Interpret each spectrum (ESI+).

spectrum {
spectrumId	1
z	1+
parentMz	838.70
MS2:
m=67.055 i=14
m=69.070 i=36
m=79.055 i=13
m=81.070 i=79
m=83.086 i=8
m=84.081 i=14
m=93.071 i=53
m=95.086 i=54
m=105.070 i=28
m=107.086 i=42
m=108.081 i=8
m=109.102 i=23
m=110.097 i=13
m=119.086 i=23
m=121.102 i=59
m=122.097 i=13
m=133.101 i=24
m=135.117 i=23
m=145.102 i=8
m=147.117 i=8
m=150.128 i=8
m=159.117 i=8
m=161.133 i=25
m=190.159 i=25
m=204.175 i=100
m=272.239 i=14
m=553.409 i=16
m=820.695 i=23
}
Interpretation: Fragments with one fitting formula: 161.133 C12H17+, 159.117 C12H15+, 150.128 C10H16N+, 147.117 C11H15+, 145.102 C11H13+, 122.097 C8H12N+, 119.086 C9H11+, 110.097 C7H12N+, 109.102 C8H13+, 108.081 C7H10N+, 107.086 C8H11+, 105.070 C8H9+, 95.086 C7H11+, 93.071 C7H9+, 84.081 C5H10N+, 83.086 C6H11+, 81.070 C6H9+, 79.055 C6H7+, 69.070 C5H9+, 67.055 C5H7+. Formula: undetermined. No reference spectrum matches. tR 9.3 min.

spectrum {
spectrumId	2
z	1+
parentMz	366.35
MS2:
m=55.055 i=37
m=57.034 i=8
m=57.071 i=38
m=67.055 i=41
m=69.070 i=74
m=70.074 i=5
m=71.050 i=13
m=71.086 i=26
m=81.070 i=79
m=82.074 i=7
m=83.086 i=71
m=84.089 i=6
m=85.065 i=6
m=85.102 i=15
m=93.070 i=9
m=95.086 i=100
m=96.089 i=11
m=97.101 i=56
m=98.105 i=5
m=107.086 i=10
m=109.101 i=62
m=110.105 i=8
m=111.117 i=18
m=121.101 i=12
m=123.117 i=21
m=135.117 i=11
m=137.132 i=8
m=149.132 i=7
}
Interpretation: Fragments with one fitting formula: 149.132 C11H17+, 137.132 C10H17+, 123.117 C9H15+, 111.117 C8H15+, 109.101 C8H13+, 107.086 C8H11+, 97.101 C7H13+, 95.086 C7H11+, 93.070 C7H9+, 85.102 C6H13+, 85.065 C5H9O+, 83.086 C6H11+, 81.070 C6H9+, 71.086 C5H11+, 71.050 C4H7O+, 69.070 C5H9+, 67.055 C5H7+, 57.071 C4H9+, 57.034 C3H5O+, 55.055 C4H7+. Formula: undetermined. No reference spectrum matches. tR 8.2 min.

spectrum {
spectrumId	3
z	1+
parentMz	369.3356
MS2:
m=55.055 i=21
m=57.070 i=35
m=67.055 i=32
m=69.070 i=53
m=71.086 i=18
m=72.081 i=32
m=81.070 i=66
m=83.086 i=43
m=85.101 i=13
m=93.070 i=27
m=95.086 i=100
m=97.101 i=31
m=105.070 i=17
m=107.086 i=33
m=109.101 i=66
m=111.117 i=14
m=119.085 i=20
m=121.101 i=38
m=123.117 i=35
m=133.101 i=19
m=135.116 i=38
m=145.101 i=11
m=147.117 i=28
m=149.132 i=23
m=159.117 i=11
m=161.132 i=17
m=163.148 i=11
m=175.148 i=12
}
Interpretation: Fragments with one fitting formula: 163.148 C12H19+, 161.132 C12H17+, 159.117 C12H15+, 149.132 C11H17+, 147.117 C11H15+, 145.101 C11H13+, 123.117 C9H15+, 119.085 C9H11+, 111.117 C8H15+, 109.101 C8H13+, 107.086 C8H11+, 105.070 C8H9+, 97.101 C7H13+, 95.086 C7H11+, 93.070 C7H9+, 85.101 C6H13+, 83.086 C6H11+, 81.070 C6H9+, 72.081 C4H10N+, 71.086 C5H11+, 69.070 C5H9+, 67.055 C5H7+, 57.070 C4H9+, 55.055 C4H7+. Formula: undetermined. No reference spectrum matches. tR 8.0 min.

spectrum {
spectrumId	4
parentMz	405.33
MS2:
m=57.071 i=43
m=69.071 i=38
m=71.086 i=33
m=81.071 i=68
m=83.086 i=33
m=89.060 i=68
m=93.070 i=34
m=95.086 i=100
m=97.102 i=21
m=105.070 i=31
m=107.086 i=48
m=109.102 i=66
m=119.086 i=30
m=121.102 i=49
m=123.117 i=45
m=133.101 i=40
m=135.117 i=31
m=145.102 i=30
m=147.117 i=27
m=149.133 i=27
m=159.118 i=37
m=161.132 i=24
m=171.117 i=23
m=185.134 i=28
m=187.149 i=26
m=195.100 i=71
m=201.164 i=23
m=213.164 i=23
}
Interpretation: Fragments with one fitting formula: 171.117 C13H15+, 161.132 C12H17+, 159.118 C12H15+, 149.133 C11H17+, 147.117 C11H15+, 145.102 C11H13+, 123.117 C9H15+, 119.086 C9H11+, 109.102 C8H13+, 107.086 C8H11+, 105.070 C8H9+, 97.102 C7H13+, 95.086 C7H11+, 93.070 C7H9+, 89.060 C4H9O2+, 83.086 C6H11+, 81.071 C6H9+, 71.086 C5H11+, 69.071 C5H9+, 57.071 C4H9+. Often a marker: 89.060 (polyethylene glycol unit); isomers are possible. Formula: undetermined. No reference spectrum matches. tR 7.9 min.

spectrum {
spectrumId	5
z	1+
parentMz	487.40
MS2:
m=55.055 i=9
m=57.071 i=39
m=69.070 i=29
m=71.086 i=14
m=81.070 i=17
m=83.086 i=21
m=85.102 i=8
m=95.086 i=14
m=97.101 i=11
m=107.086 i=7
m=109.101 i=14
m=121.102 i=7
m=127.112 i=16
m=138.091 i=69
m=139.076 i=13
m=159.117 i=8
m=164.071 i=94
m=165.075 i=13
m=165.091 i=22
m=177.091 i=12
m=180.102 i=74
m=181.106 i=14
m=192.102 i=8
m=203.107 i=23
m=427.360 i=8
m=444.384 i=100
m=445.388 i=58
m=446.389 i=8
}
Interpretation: Fragments with one fitting formula: 159.117 C12H15+, 127.112 C8H15O+, 109.101 C8H13+, 107.086 C8H11+, 97.101 C7H13+, 95.086 C7H11+, 85.102 C6H13+, 83.086 C6H11+, 81.070 C6H9+, 71.086 C5H11+, 69.070 C5H9+, 57.071 C4H9+, 55.055 C4H7+. Formula: undetermined. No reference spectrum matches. tR 8.7 min.

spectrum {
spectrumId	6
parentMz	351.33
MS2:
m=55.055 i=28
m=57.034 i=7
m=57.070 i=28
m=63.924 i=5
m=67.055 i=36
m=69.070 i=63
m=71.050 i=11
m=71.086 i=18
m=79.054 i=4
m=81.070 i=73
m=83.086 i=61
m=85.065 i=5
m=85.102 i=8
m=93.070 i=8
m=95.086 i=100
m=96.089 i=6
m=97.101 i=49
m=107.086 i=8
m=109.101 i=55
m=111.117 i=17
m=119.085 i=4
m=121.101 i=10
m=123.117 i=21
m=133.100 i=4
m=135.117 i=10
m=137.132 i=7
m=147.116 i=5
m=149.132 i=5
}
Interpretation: Fragments with one fitting formula: 137.132 C10H17+, 123.117 C9H15+, 111.117 C8H15+, 109.101 C8H13+, 107.086 C8H11+, 97.101 C7H13+, 95.086 C7H11+, 93.070 C7H9+, 85.102 C6H13+, 83.086 C6H11+, 81.070 C6H9+, 71.086 C5H11+, 71.050 C4H7O+, 69.070 C5H9+, 67.055 C5H7+, 57.070 C4H9+, 57.034 C3H5O+, 55.055 C4H7+. Formula: undetermined. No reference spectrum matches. tR 8.0 min.

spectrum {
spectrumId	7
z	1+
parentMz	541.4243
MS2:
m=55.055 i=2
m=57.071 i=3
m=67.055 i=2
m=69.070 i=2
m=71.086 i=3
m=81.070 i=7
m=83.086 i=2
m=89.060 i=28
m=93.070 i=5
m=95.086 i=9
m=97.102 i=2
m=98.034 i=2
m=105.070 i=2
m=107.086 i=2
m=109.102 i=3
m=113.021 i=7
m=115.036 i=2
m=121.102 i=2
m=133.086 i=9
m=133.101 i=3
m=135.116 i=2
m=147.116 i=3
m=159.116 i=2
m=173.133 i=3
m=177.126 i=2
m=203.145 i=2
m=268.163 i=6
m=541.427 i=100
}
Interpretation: Fragments with one fitting formula: 173.133 C13H17+, 159.116 C12H15+, 147.116 C11H15+, 109.102 C8H13+, 107.086 C8H11+, 105.070 C8H9+, 97.102 C7H13+, 95.086 C7H11+, 93.070 C7H9+, 89.060 C4H9O2+, 83.086 C6H11+, 81.070 C6H9+, 71.086 C5H11+, 69.070 C5H9+, 67.055 C5H7+, 57.071 C4H9+, 55.055 C4H7+. Often a marker: 89.060 (polyethylene glycol unit); isomers are possible. Formula: undetermined. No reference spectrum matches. tR 8.5 min.

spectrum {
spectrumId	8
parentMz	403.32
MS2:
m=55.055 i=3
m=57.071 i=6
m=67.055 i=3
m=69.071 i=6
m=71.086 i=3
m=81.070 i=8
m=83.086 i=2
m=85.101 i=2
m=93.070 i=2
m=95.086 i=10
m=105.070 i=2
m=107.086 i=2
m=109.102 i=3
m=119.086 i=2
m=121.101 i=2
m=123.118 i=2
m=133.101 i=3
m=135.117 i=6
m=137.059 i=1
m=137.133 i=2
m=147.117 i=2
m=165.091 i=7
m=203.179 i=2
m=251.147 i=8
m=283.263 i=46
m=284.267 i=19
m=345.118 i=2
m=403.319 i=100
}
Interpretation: Fragments with one fitting formula: 109.102 C8H13+, 95.086 C7H11+, 83.086 C6H11+, 81.070 C6H9+, 71.086 C5H11+, 69.071 C5H9+, 67.055 C5H7+, 57.071 C4H9+, 55.055 C4H7+. Formula: undetermined. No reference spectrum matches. tR 7.9 min.

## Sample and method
Organism: Euphorbiaceae
MS platform: Q-Exactive Plus
Preparation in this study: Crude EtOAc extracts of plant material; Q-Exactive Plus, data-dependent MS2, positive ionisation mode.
Setting: New Caledonia
Extract: ethyl acetate
Material: plant crude extract
Method: Q-Exactive Plus, ddMS2, positive mode
Project: New Caledonian Euphorbiaceae part1
Accession: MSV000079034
